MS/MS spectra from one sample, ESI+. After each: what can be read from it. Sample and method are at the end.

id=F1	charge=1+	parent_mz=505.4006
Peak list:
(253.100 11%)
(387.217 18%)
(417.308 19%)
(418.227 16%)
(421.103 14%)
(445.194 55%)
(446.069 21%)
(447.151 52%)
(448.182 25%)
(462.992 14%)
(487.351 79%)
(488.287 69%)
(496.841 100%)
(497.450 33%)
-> Ion formula probably C30H53N2O4+. A better scan would help confirm this. RT 29.2 min.

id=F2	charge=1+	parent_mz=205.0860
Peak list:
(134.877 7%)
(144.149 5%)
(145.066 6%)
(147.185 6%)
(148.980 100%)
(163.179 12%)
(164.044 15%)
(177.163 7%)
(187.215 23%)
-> Composition C12H13O3+; not identified further. A better scan would help confirm this. Some main peaks are unassigned, so the spectrum may be mixed. RT 28.8 min.

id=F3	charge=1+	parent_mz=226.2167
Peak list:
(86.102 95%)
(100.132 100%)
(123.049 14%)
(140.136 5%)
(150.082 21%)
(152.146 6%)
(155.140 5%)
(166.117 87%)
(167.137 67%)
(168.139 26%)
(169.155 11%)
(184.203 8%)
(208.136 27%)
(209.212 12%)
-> Composition C14H28NO+; not identified further. A better scan would help confirm this. Some main peaks are unassigned, so the spectrum may be mixed. RT 28.8 min.

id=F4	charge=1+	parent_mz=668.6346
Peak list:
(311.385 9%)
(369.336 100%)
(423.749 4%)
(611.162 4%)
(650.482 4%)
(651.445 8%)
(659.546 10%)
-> Ion formula probably C45H82NO2+. RT 28.9 min.

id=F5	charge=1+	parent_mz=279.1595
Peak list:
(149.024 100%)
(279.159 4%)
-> Ion C16H23O4+, likely [M+H]+ of C16H22O4; structure open. Likely class: Benzene and substituted derivatives. RT 29.3 min.
Peaks:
149.024 = C8H5O3+
279.159 = C16H23O4+ (precursor)
Candidates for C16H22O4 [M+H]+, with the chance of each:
Dibutyl phthalate, CCCCOC(=O)c1ccccc1C(=O)OCCCC: 30%
Diisobutyl phthalate, CC(C)COC(=O)c1ccccc1C(=O)OCC(C)C: 7%
Octyl hydrogen phthalate, CCCCCCCCOC(=O)c1ccccc1C(=O)O: 6%
something else: 57%

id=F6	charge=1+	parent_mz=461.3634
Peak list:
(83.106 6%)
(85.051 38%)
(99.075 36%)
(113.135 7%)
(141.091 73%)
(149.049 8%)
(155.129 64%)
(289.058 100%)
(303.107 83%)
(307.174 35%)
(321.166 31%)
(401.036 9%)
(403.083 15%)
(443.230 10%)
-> Ion formula probably C29H49O4+. Another ion of the same compound would help confirm this. Some main peaks are unassigned, so the spectrum may be mixed. RT 29.3 min.

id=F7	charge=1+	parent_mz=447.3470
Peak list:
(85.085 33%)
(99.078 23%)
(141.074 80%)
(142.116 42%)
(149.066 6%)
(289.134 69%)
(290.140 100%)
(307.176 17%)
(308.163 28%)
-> Ion formula probably C28H47O4+. A better scan would help confirm this. Some main peaks are unassigned, so the spectrum may be mixed. RT 29.1 min.

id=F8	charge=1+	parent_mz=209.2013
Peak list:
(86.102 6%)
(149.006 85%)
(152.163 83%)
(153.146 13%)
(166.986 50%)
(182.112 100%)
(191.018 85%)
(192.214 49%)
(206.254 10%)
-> Composition C13H25N2+; not identified further. A better scan would help confirm this. RT 29.1 min.

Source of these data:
Mass spectrometer: LTQ Velos ETD
Study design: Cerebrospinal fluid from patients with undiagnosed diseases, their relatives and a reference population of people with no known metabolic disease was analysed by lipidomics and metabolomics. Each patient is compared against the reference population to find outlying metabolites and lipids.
Run type: pooled QC
Method: LC-MS/MS lipidomics, positive mode
Dataset: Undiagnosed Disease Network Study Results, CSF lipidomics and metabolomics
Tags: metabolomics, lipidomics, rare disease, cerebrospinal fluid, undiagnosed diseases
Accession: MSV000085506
